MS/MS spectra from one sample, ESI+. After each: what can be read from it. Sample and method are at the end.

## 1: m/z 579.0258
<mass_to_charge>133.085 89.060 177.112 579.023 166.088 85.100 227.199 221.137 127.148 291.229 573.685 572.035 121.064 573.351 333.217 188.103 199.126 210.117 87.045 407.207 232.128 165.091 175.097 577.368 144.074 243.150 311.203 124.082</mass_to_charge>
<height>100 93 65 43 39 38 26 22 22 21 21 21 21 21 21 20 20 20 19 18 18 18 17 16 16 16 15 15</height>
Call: Low-mass fragments fit 127.148 C9H19+, 89.060 C4H9O2+, 87.045 C4H7O2+, 85.100 C6H13+. Possible markers: 89.060 (polyethylene glycol unit). No confident formula. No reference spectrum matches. RT 6.1 min.

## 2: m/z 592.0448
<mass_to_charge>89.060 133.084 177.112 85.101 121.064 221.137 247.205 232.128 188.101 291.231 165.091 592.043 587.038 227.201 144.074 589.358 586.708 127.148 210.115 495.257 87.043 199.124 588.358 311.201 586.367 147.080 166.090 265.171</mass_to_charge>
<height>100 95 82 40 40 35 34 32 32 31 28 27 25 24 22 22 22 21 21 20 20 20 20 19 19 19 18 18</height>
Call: Low-mass fragments fit 127.148 C9H19+, 89.060 C4H9O2+, 87.043 C4H7O2+, 85.101 C6H13+. Possible markers: 89.060 (polyethylene glycol unit). No confident formula. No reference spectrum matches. RT 6.1 min.

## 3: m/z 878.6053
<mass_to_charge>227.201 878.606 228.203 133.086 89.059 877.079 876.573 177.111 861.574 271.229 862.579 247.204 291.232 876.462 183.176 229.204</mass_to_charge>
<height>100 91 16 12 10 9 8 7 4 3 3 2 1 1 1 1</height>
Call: Likely CCCCCCCCCCCC(=O)OCCOCCOCCOCCOCCOCCOCCOCCOCCOCCOCCOCCOCCOCCOCCO or a close isomer (C42H84O17, [M+NH4]+). Likely class: Fatty Acyls. Confidence 0.76. RT 6.2 min.
Peak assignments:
  89.059 C4H9O2+
  133.086 C6H13O3+
  177.111 C8H17O4+
  227.201 C14H27O2+
  861.574 C42H85O17+
  878.606 precursor
Possible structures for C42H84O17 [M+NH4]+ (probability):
  CCCCCCCCCCCC(=O)OCCOCCOCCOCCOCCOCCOCCOCCOCCOCCOCCOCCOCCOCCOCCO 0.76
  something else 0.24

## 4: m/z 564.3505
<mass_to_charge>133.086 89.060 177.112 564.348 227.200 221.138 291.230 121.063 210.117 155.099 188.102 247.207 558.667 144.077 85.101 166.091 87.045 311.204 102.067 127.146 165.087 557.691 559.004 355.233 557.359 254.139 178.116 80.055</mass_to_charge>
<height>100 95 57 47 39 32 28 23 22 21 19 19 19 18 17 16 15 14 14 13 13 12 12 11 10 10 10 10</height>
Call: Low-mass fragments fit 89.060 C4H9O2+, 87.045 C4H7O2+, 85.101 C6H13+. Possible markers: 89.060 (polyethylene glycol unit). No confident formula. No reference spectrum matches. RT 6.1 min.

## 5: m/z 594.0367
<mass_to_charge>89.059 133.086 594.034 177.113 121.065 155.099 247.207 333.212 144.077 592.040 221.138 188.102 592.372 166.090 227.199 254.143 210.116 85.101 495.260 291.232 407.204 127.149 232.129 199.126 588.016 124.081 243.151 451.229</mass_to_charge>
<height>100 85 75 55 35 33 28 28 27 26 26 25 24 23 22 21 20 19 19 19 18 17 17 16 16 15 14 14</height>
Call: Low-mass fragments fit 127.149 C9H19+, 121.065 C8H9O+, 89.059 C4H9O2+, 85.101 C6H13+. Possible markers: 89.059 (polyethylene glycol unit). No confident formula. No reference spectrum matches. RT 6.2 min.

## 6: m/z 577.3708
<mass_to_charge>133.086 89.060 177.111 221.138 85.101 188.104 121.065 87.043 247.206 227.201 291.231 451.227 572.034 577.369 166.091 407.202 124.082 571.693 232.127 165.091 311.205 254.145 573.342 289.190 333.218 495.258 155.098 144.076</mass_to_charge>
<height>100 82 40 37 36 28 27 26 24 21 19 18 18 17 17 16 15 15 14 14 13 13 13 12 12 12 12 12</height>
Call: Low-mass fragments fit 133.086 C6H13O3+, 89.060 C4H9O2+, 87.043 C4H7O2+, 85.101 C6H13+. Possible markers: 133.086 (polyethylene glycol unit), 89.060 (polyethylene glycol unit). No confident formula. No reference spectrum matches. RT 6.1 min.

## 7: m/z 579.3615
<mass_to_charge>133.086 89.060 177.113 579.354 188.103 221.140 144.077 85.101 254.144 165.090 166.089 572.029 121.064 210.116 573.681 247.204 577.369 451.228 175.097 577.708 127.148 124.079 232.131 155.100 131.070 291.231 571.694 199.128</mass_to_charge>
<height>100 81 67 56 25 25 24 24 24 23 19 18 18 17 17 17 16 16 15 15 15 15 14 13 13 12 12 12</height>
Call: Low-mass fragments fit 127.148 C9H19+, 89.060 C4H9O2+, 85.101 C6H13+. Possible markers: 89.060 (polyethylene glycol unit). No confident formula. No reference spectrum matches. RT 6.1 min.

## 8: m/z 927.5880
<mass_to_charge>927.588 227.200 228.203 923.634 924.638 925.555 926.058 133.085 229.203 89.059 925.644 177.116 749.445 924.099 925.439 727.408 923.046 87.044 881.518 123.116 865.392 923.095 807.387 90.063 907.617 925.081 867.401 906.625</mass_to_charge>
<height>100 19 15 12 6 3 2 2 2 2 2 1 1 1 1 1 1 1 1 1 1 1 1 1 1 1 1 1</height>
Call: Ion formula probably C44H88NaO18+. A better scan would help confirm this. RT 6.2 min.

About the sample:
Organism: Homo sapiens
Instrument: maXis
Study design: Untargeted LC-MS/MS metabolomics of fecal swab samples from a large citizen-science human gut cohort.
Material: feces
Clinical group: unhealthy (not otherwise specified)
Extract: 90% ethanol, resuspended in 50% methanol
Study: AmericanGut3K dataset
Keywords: Fecal
